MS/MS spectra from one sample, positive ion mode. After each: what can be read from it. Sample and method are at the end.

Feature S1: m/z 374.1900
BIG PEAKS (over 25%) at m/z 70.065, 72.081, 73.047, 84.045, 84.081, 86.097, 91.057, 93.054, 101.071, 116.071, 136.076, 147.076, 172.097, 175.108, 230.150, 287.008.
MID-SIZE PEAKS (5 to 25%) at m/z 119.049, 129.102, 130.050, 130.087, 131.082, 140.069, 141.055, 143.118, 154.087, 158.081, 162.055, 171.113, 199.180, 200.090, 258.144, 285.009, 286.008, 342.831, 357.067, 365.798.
By mass alone: 158.081 C7H12NO3+, 154.087 C8H12NO2+, 147.076 C5H11N2O3+, 143.118 C7H15N2O+, 141.055 C7H9O3+, 130.087 C6H12NO2+, 130.050 C5H8NO3+, 116.071 C5H10NO2+, 101.071 C4H9N2O+, 93.054 C3H9O3+, 86.097 C5H12N+, 84.081 C5H10N+, 84.045 C4H6NO+, 72.081 C4H10N+, 70.065 C4H8N+. Possible markers: 86.097 (leucine or isoleucine immonium), 84.081 (lysine or pipecolate immonium), 84.045 (glutamate or glutamine fragment). No formula scored well. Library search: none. Retention 72 s.

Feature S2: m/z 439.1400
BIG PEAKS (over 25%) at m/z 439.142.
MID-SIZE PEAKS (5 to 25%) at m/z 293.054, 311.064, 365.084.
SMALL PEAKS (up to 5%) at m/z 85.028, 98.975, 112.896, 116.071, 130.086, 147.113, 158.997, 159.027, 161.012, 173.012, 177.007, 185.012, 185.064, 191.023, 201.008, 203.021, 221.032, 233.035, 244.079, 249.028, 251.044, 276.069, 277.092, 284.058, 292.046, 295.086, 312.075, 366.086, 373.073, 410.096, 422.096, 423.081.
By mass alone: 147.113 C6H15N2O2+, 116.071 C5H10NO2+. No formula scored well. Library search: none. Retention 17 s.

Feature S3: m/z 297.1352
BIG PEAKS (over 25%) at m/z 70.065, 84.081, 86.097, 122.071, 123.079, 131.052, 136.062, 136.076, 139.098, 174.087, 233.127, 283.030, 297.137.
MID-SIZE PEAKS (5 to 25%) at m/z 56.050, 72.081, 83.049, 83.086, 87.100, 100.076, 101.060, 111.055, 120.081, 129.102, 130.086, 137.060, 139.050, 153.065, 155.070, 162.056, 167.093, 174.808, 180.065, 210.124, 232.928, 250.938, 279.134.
By mass alone: 120.081 C8H10N+, 111.055 C5H7N2O+, 86.097 C5H12N+, 84.081 C5H10N+, 83.086 C6H11+, 72.081 C4H10N+, 70.065 C4H8N+, 56.050 C3H6N+. Possible markers: 86.097 (leucine or isoleucine immonium), 84.081 (lysine or pipecolate immonium), 70.065 (proline immonium). No formula scored well. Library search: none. Retention 81 s.

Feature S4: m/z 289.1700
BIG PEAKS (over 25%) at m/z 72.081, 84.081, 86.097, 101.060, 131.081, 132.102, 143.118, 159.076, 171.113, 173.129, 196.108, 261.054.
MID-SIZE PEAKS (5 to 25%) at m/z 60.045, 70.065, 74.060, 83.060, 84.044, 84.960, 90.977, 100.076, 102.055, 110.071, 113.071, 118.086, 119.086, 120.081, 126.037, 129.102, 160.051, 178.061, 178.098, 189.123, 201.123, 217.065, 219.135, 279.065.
By mass alone: 131.081 C5H11N2O2+, 129.102 C6H13N2O+, 119.086 C9H11+, 118.086 C5H12NO2+, 113.071 C5H9N2O+, 102.055 C4H8NO2+, 86.097 C5H12N+, 84.081 C5H10N+, 84.044 C4H6NO+, 83.060 C4H7N2+, 74.060 C3H8NO+, 72.081 C4H10N+, 70.065 C4H8N+, 60.045 C2H6NO+. Possible markers: 86.097 (leucine or isoleucine immonium), 84.081 (lysine or pipecolate immonium), 84.044 (glutamate or glutamine fragment). No formula scored well. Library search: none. Retention 62 s.

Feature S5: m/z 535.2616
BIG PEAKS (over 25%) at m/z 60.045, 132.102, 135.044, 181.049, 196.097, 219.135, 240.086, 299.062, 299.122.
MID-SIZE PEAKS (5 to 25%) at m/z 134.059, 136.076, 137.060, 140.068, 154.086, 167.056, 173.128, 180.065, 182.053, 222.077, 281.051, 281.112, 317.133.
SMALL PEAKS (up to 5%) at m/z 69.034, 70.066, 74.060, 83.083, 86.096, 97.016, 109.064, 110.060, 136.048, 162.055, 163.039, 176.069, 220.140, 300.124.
By mass alone: 132.102 C6H14NO2+, 60.045 C2H6NO+. No formula scored well. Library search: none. Retention 90 s.

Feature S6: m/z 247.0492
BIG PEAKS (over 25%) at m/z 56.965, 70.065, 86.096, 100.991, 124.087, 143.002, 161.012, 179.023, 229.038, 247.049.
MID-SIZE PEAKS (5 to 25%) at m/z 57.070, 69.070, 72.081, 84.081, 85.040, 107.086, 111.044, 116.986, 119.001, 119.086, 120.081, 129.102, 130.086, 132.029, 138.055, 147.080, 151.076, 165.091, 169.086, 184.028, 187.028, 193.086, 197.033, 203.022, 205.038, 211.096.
Precursor loses H2O to 229.038, C2H2O to 205.038, C2H4O2 to 187.028, C6H10O4 to 100.991. Tentative formulas, best first: C7H11N4O4S+ (66% of fragment height). Top candidate: [M+H]+ of C7H10N4O4S. If C7H11N4O4S+: fragments: 229.038 C7H9N4O3S+, 205.038 C5H9N4O3S+, 203.022 C5H7N4O3S+, 187.028 C5H7N4O2S+, 132.029 C4H6NO4+, 124.087 C6H10N3+, 85.040 C3H5N2O+, 84.081 C5H10N+, 72.081 C4H10N+, 70.065 C4H8N+, 69.070 C5H9+, 57.070 C4H9+. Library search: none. Retention 106 s.

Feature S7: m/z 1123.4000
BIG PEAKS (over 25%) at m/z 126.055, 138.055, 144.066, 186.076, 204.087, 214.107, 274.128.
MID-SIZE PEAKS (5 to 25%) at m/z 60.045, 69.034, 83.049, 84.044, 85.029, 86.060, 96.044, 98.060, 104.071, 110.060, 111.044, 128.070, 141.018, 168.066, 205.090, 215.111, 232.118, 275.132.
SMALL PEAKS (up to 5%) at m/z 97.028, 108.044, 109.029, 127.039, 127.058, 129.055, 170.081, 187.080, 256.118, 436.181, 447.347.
By mass alone: 144.066 C6H10NO3+, 104.071 C4H10NO2+, 86.060 C4H8NO+, 85.029 C4H5O2+, 84.044 C4H6NO+, 69.034 C4H5O+, 60.045 C2H6NO+. Possible markers: 84.044 (glutamate or glutamine fragment). No formula scored well. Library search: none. Retention 122 s.

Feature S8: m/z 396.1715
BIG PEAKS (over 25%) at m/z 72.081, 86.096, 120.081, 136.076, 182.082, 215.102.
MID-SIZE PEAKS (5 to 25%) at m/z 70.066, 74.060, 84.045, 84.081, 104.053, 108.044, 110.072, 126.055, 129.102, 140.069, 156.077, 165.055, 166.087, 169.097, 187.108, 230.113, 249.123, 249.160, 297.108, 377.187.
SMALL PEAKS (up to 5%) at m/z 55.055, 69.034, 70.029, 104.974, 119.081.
By mass alone: 120.081 C8H10N+, 86.096 C5H12N+, 84.081 C5H10N+, 84.045 C4H6NO+, 74.060 C3H8NO+, 72.081 C4H10N+, 70.066 C4H8N+. Possible markers: 120.081 (phenylalanine immonium), 86.096 (leucine or isoleucine immonium), 70.066 (proline immonium). No formula scored well. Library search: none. Retention 89 s.

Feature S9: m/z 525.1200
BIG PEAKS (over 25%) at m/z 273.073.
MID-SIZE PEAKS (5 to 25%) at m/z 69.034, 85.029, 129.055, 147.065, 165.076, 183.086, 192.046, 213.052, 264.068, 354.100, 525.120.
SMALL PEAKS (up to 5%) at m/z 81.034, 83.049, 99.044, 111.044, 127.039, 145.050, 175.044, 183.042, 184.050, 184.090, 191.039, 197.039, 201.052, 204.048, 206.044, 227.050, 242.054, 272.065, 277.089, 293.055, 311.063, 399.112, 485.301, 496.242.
By mass alone: 85.029 C4H5O2+, 69.034 C4H5O+. No formula scored well. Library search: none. Retention 18 s.

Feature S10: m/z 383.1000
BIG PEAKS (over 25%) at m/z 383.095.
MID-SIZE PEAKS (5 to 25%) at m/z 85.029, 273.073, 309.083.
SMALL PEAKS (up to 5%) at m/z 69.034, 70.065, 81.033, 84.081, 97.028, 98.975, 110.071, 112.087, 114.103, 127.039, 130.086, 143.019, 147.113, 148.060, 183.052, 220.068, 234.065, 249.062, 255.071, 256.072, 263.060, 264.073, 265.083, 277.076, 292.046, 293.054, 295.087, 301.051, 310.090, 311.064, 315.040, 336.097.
By mass alone: 147.113 C6H15N2O2+, 85.029 C4H5O2+, 84.081 C5H10N+, 70.065 C4H8N+, 69.034 C4H5O+. Possible markers: 84.081 (lysine or pipecolate immonium), 70.065 (proline immonium). No formula scored well. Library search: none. Retention 17 s.

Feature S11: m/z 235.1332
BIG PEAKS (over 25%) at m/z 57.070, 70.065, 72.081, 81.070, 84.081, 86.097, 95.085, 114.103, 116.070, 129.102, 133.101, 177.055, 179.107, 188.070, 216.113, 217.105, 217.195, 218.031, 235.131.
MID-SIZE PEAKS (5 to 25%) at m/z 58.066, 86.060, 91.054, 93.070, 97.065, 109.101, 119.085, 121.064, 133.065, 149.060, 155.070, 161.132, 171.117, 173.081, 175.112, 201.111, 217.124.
Precursor loses C2H4O2 to 175.112, CH2O2 + H2O to 171.117, C2H2O3 to 161.132. By mass alone: 171.117 C13H15+, 161.132 C12H17+, 133.101 C10H13+, 119.085 C9H11+, 109.101 C8H13+, 95.085 C7H11+, 93.070 C7H9+, 91.054 C7H7+, 86.097 C5H12N+, 86.060 C4H8NO+, 84.081 C5H10N+, 81.070 C6H9+, 72.081 C4H10N+, 70.065 C4H8N+, 58.066 C3H8N+, 57.070 C4H9+. Possible markers: 86.097 (leucine or isoleucine immonium), 84.081 (lysine or pipecolate immonium), 70.065 (proline immonium). No formula scored well. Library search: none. Retention 120 s.

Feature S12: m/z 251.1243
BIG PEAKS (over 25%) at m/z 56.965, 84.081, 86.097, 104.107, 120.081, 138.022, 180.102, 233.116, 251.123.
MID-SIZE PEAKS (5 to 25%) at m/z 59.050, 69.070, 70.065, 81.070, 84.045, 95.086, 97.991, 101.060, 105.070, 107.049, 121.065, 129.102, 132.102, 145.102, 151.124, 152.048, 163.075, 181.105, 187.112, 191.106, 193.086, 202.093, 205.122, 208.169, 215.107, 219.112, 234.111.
By mass alone: 129.102 C6H13N2O+, 104.107 C5H14NO+, 101.060 C5H9O2+, 95.086 C7H11+, 86.097 C5H12N+, 84.081 C5H10N+, 84.045 C4H6NO+, 81.070 C6H9+, 70.065 C4H8N+, 69.070 C5H9+, 59.050 C3H7O+. Possible markers: 104.107 (choline), 86.097 (leucine or isoleucine immonium), 84.081 (lysine or pipecolate immonium). Tentative formulas, best first: C10H15N6O2+ (66% of fragment height). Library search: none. Retention 126 s.

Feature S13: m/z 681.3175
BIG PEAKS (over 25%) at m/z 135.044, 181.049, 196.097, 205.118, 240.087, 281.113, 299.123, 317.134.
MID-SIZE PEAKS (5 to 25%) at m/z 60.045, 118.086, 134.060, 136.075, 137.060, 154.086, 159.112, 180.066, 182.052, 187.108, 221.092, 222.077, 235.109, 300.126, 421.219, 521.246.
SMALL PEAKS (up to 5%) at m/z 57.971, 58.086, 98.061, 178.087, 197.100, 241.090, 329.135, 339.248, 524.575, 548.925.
By mass alone: 118.086 C5H12NO2+, 60.045 C2H6NO+. No formula scored well. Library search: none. Retention 44 s.

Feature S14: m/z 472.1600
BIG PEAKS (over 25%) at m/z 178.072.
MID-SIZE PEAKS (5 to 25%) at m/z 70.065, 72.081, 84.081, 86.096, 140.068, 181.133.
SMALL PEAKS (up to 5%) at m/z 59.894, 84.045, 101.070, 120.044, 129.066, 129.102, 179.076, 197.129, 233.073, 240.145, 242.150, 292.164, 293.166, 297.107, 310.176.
Tentatively 10-Formyldihydrofolate, Nc1nc2c(c(=O)[nH]1)N=C(CN(C=O)c1ccc(C(=O)NC(CCC(=O)O)C(=O)O)cc1)CN2 (C20H21N7O7, [M+H]+). Retention 93 s.
Chance of each structure for C20H21N7O7 [M+H]+: 10-Formyldihydrofolate, Nc1nc2c(c(=O)[nH]1)N=C(CN(C=O)c1ccc(C(=O)NC(CCC(=O)O)C(=O)O)cc1)CN2: 0.66; Nc1nc2c(c(=O)[nH]1)N=C(CNc1ccc(C(=O)NC(CCC(=O)OC=O)C(=O)O)cc1)CN2: 0.07; Nc1nc2c(c(=O)[nH]1)N(C=O)C(CNc1ccc(C(=O)NC(CCC(=O)O)C(=O)O)cc1)C=N2: 0.05; Nc1nc2c(c(=O)[nH]1)N=C(CNc1ccc(C(=O)N(C=O)C(CCC(=O)O)C(=O)O)cc1)CN2: 0.04; none of these: 0.18
Fragment ions: 70.065 = C4H8N+; 72.081 = C4H10N+; 84.081 = C5H10N+; 86.096 = C5H12N+; 178.072 = C7H8N5O+; 181.133 = C10H17N2O+; 310.176 = C16H20N7+ (loss of C4H2O7)

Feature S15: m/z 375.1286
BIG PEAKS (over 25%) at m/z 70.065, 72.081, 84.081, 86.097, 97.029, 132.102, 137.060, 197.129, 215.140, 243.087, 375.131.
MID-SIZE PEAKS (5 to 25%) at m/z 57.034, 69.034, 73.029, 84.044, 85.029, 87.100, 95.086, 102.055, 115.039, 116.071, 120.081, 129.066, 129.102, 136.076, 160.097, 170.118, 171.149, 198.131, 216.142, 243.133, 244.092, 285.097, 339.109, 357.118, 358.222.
Best ion formula, uncertain: C17H19N4O6+. Retention 132 s.
Chance of each structure for C17H18N4O6 [M+H]+: Vitamin B2 aldehyde, Cc1cc2nc3c(=O)[nH]c(=O)nc-3n(CC(O)C(O)C(O)C=O)c2cc1C: 0.41; Cc1cc2nc3c(=O)[nH]c(=O)nc-3n(CC3OC(O)C(O)C3O)c2cc1C: 0.11; Cc1cc2nc3c(=O)[nH]c(=O)nc-3n(C3OCC(O)C(O)C3O)c2cc1C: 0.06; none of these: 0.42
Fragment ions: 57.034 = C3H5O+; 69.034 = C4H5O+; 70.065 = C4H8N+; 72.081 = C4H10N+; 73.029 = C3H5O2+; 84.044 = C4H6NO+; 84.081 = C5H10N+; 85.029 = C4H5O2+; 86.097 = C5H12N+; 95.086 = C7H11+; 97.029 = C5H5O2+; 102.055 = C4H8NO2+; 115.039 = C5H7O3+; 116.071 = C5H10NO2+; 120.081 = C8H10N+; 129.066 = C5H9N2O2+; 129.102 = C6H13N2O+; 136.076 = C8H10NO+; 137.060 = C8H9O2+; 160.097 = C7H14NO3+; 243.087 = C12H11N4O2+ (loss of C5H8O4); 285.097 = C14H13N4O3+ (loss of C3H6O3); 339.109 = C17H15N4O4+ (loss of 2 H2O); 357.118 = C17H17N4O5+ (loss of H2O); 375.131 = C17H19N4O6+ precursor

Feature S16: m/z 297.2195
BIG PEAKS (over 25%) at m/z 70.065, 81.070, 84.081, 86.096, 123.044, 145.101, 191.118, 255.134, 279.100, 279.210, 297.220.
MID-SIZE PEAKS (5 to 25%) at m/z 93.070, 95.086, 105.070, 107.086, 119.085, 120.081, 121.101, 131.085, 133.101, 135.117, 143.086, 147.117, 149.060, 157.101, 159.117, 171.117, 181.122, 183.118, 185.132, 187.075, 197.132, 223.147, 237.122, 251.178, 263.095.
Precursor loses H2O to 279.210, C2H6O to 251.178. By mass alone: 171.117 C13H15+, 159.117 C12H15+, 157.101 C12H13+, 147.117 C11H15+, 145.101 C11H13+, 143.086 C11H11+, 135.117 C10H15+, 133.101 C10H13+, 131.085 C10H11+, 119.085 C9H11+, 107.086 C8H11+, 105.070 C8H9+, 95.086 C7H11+, 93.070 C7H9+, 86.096 C5H12N+, 84.081 C5H10N+, 81.070 C6H9+, 70.065 C4H8N+. Possible markers: 86.096 (leucine or isoleucine immonium), 84.081 (lysine or pipecolate immonium), 70.065 (proline immonium). No formula scored well. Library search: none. Retention 135 s.

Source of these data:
Organism or sample type: Rattus norvegicus
MS platform: Q Exactive
Preparation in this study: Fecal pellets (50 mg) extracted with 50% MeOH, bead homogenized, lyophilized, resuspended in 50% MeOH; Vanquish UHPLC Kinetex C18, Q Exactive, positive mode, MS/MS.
Material: feces
Dataset: ONR RatStudy
Keywords: Sleep Deprivation
